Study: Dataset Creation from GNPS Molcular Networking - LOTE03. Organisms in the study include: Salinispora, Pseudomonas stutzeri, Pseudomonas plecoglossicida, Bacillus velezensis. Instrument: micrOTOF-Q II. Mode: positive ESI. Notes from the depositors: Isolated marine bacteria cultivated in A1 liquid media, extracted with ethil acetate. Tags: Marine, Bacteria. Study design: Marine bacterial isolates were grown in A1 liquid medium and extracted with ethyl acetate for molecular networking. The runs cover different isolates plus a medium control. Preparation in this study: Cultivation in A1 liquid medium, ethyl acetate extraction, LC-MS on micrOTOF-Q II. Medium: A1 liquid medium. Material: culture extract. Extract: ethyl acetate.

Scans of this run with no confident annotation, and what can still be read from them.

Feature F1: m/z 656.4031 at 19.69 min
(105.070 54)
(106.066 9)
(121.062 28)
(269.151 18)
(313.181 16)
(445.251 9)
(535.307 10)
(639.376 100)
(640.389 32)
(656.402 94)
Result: Neutral losses: NH3 to 639.376. Small ions: 106.066 C7H8N+. Candidate ion formulas, none certain: C40H54N3O5+ (score 0.13, explains 87%). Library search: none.

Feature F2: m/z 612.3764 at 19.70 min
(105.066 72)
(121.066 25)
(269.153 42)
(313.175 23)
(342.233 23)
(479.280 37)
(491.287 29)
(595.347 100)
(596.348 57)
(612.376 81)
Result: Neutral losses: NH3 to 595.347. No confident formula. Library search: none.

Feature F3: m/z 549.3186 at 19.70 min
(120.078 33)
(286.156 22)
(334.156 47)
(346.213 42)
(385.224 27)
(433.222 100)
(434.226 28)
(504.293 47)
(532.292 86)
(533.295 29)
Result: Ion formula probably C30H41N6O4+.
Annotated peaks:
- m/z 286.156 C16H20N3O2+
- m/z 334.156 C20H20N3O2+
- m/z 346.213 C19H28N3O3+
- m/z 385.224 C21H29N4O3+ (C9H12N2O lost)
- m/z 433.222 C25H29N4O3+ (C5H12N2O lost)
- m/z 504.293 C29H38N5O3+ (CH3NO lost)
- m/z 532.292 C30H38N5O4+ (NH3 lost)
